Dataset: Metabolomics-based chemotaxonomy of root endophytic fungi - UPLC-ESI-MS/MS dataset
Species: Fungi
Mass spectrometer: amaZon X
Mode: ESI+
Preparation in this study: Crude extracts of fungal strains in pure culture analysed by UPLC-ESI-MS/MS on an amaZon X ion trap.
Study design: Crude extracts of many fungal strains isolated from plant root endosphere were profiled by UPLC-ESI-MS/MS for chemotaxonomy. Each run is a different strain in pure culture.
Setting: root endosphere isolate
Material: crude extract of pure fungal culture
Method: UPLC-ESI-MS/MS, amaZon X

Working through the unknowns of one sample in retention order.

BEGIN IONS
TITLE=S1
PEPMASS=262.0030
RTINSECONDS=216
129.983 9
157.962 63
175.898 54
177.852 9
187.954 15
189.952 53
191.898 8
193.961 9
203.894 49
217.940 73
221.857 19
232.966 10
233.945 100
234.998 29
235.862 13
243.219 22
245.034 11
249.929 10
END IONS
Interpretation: Reads as inorganic or metal-containing ion. (p = 0.65)

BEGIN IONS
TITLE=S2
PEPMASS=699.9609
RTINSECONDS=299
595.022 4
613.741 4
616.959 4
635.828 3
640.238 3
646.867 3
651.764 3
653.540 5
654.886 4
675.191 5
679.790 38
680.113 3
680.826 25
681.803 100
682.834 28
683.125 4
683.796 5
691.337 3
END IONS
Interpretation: Reads as inorganic or metal-containing ion. (p = 0.65)

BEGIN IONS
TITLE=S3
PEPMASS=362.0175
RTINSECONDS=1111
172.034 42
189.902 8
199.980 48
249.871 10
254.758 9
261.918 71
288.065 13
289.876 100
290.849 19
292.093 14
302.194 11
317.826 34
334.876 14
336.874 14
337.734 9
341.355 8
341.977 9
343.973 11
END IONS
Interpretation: Reads as inorganic or metal-containing ion. (p = 0.65)
